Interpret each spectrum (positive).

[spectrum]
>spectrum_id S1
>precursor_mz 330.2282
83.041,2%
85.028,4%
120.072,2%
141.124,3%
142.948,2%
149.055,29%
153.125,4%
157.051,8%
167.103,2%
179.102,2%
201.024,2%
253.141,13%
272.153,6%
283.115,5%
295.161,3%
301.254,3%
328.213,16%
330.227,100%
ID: The ion is C17H32NO5+. A better scan would help confirm this. Observed at 171 s.

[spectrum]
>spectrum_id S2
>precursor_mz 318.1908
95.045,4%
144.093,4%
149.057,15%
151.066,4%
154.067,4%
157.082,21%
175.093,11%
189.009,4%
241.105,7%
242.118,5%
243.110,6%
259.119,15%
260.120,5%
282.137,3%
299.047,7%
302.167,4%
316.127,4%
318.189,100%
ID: Best ion formula, uncertain: C15H28NO6+. A better scan would help confirm this. Observed at 139 s.

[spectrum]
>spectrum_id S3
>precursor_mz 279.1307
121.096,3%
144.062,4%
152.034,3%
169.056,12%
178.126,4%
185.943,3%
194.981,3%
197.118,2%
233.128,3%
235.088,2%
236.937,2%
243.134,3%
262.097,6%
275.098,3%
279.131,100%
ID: Likely formula C12H20N2O4 ([M+Na]+, ion C12H20N2NaO4+). Likely class: Carboxylic acids and derivatives. This ion alone may not settle the call. Observed at 152 s.

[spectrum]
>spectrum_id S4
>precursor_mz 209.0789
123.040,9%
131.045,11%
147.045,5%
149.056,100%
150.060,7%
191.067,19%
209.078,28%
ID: Precursor loses H2O to 191.067, C2H4O2 to 149.056. Best ion formula, uncertain: C11H13O4+. A better scan would help confirm this. Some main peaks are unassigned, so the spectrum may be mixed. Observed at 138 s.

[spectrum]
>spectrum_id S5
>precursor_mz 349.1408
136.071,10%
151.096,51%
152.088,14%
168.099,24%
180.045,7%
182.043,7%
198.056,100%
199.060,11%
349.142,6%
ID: Best ion formula, uncertain: C20H22NaO4+. This ion alone may not settle the call. Some main peaks are unassigned, so the spectrum may be mixed. Observed at 164 s.

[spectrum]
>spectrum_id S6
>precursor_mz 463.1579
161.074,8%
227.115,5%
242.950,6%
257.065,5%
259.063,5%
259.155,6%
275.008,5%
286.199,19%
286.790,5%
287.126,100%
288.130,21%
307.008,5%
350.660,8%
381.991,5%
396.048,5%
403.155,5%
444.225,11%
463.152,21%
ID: Precursor loses C6H8O6 to 287.126. Best ion formula, uncertain: C21H28NaO10+. A better scan would help confirm this. Observed at 160 s.

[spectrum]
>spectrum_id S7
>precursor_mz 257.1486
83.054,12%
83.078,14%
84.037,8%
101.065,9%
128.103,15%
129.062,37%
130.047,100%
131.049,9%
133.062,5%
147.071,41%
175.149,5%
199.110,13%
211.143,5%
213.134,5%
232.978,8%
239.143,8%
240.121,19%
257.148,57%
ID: Precursor loses NH3 to 240.121. Likely formula C12H20N2O4 ([M+H]+, ion C12H21N2O4+). Some main peaks are unassigned, so the spectrum may be mixed. Observed at 153 s.

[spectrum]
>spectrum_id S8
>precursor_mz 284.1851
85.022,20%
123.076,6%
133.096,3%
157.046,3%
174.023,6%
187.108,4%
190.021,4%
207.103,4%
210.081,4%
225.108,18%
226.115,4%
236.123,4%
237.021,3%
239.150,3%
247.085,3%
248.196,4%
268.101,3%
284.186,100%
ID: Best ion formula, uncertain: C15H26NO4+. A better scan would help confirm this. Observed at 159 s.

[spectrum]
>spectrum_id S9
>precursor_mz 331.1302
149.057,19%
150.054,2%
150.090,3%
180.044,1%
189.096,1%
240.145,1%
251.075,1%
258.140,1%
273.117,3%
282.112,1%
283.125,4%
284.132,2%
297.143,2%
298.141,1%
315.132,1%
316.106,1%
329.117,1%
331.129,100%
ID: Precursor loses CH4S to 283.125. [M+H]+ of C17H19N3O2S; a weak lead is Ufiprazole, COc1ccc2nc(SCc3ncc(C)c(OC)c3C)[nH]c2c1 or something close to it. The selected precursor is its M+1 isotope peak. Observed at 166 s.

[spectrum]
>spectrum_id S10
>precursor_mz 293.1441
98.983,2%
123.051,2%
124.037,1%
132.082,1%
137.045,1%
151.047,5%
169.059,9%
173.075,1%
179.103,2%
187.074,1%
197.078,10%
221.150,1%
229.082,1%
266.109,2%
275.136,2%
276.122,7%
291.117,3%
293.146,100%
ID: Best ion formula, uncertain: C13H22N2NaO4+. A better scan would help confirm this. Observed at 167 s.

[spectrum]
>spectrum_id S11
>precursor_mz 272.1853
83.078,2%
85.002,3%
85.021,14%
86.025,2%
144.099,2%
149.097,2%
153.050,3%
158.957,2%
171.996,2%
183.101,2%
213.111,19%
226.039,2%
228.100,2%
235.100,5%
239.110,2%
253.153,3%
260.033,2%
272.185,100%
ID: Precursor loses C3H9N to 213.111. The ion is C14H26NO4+. A better scan would help confirm this. Observed at 154 s.

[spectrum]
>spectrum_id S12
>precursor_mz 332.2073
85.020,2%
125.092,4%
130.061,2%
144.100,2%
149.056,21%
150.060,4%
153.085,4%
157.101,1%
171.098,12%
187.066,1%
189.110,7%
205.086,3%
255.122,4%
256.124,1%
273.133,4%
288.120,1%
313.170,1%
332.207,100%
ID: Precursor loses C3H9N to 273.133. Best ion formula, uncertain: C16H30NO6+. Observed at 150 s.

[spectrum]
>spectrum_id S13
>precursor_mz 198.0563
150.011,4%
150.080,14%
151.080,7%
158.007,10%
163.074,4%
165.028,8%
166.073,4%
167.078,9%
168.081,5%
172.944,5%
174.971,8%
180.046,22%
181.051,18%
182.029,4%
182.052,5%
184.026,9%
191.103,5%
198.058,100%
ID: Precursor loses H2O to 180.046. The ion is C9H12NO2S+. A better scan would help confirm this. Observed at 165 s.

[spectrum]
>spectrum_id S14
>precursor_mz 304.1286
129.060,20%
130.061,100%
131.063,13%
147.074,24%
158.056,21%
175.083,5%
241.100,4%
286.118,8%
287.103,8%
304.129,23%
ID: Tentatively indol-3-ylacetylglutamine, NC(=O)CCC(NC(=O)Cc1c[nH]c2ccccc12)C(=O)O (C15H17N3O4, [M+H]+). Likely class: Carboxylic acids and derivatives. Observed at 141 s.
Chance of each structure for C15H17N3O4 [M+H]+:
indol-3-ylacetylglutamine, NC(=O)CCC(NC(=O)Cc1c[nH]c2ccccc12)C(=O)O, p=0.66
NC(=O)CCC(NC(=O)Cc1cc2ccccc2[nH]1)C(=O)O, p=0.05
other, p=0.29

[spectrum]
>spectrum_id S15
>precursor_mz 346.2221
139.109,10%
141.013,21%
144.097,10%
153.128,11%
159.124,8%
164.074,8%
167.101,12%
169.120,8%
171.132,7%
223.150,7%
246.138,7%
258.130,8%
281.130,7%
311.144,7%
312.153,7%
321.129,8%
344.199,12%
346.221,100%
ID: The ion is C17H32NO6+. A better scan would help confirm this. Observed at 161 s.

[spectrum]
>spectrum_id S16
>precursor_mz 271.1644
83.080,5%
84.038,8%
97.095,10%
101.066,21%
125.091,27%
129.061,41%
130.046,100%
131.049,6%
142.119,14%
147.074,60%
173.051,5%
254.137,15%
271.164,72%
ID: Precursor loses NH3 to 254.137. The ion is C13H23N2O4+. A better scan would help confirm this. Some main peaks are unassigned, so the spectrum may be mixed. Observed at 168 s.

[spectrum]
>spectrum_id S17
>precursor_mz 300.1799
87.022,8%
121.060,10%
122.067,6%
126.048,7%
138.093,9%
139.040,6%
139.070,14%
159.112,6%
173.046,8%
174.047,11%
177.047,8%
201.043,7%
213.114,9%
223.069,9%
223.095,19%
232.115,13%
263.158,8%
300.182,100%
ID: Precursor loses C5H8 to 232.115. Best ion formula, uncertain: C15H26NO5+. This ion alone may not settle the call. Observed at 139 s.

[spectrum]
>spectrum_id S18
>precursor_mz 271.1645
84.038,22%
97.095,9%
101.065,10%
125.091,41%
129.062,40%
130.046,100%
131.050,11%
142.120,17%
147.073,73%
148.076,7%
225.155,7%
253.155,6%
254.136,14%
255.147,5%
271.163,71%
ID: Precursor loses NH3 to 254.136, C5H7NO3 to 142.120. The ion is C13H23N2O4+. A better scan would help confirm this. Some main peaks are unassigned, so the spectrum may be mixed. Observed at 167 s.

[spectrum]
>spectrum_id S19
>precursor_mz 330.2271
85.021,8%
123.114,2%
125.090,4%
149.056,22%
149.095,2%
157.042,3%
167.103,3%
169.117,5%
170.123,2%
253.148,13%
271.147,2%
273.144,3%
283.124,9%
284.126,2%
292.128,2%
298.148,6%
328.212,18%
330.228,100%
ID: Best ion formula, uncertain: C17H32NO5+. A better scan would help confirm this. Observed at 170 s.

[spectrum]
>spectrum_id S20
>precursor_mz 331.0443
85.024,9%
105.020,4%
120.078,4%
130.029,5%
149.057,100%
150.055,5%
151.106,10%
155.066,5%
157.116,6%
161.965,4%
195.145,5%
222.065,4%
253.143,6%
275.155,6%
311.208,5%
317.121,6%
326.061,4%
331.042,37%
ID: Formula candidates: C10H12N4O7P+ (47% of fragment height). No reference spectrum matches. Observed at 159 s.

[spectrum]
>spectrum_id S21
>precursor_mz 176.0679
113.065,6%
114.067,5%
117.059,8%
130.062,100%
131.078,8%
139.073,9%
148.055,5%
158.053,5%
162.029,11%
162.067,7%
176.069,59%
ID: Precursor loses CH2O2 to 130.062. Best ion formula, uncertain: C8H11NNaO2+. Observed at 150 s.
Chance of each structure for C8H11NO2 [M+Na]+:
ethyl 2-(1H-pyrrol-2-yl)acetate, CCOC(=O)Cc1ccc[nH]1, p=0.17
other, p=0.83

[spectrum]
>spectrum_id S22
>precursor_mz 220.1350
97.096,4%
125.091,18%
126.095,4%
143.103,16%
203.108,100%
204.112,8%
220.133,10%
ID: Precursor loses NH3 to 203.108. Formula candidates: C10H22NO2S+ (33% of fragment height). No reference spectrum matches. Observed at 169 s.

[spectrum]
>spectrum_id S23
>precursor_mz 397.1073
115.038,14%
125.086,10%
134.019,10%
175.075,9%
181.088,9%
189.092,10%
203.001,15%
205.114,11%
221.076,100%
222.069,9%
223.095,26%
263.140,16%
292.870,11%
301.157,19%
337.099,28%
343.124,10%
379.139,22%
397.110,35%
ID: Precursor loses C6H8O6 to 221.076. Best ion formula, uncertain: C16H22NaO10+. A better scan would help confirm this. Observed at 157 s.

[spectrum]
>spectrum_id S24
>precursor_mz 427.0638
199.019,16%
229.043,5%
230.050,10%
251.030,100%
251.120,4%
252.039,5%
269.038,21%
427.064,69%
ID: Precursor loses C6H8O6 to 251.030. [M+Na]+ of C19H16O10; a weak lead is O=C(O)C1OC(Oc2ccc3c(=O)oc4cc(O)ccc4c3c2)C(O)C(O)C1O or something close to it. Observed at 151 s.
Chance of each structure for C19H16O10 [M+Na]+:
urolithin A 8-O-glucuronide, O=C(O)C1OC(Oc2ccc3c(c2)c(=O)oc2cc(O)ccc23)C(O)C(O)C1O, p=0.07
O=C(O)C1OC(Oc2ccc3c(c2)oc(=O)c2cc(O)ccc23)C(O)C(O)C1O, p=0.06
O=C(O)C1OC(Oc2ccc3c(c2)oc(=O)c2ccc(O)cc23)C(O)C(O)C1O, p=0.03
O=C(O)C1OC(Oc2ccc3c(=O)oc4cc(O)ccc4c3c2)C(O)C(O)C1O, p=0.03
other, p=0.81

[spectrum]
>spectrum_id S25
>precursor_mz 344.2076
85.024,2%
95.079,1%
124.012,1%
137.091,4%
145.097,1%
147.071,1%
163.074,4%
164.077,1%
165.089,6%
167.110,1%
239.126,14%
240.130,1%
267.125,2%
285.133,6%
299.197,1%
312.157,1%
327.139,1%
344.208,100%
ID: Precursor loses C3H9N to 285.133. The ion is C17H30NO6+. A better scan would help confirm this. Observed at 156 s.

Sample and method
Sample origin: Homo sapiens
Instrument: maXis
This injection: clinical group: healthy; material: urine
Project: DrugMetabolism
Keywords: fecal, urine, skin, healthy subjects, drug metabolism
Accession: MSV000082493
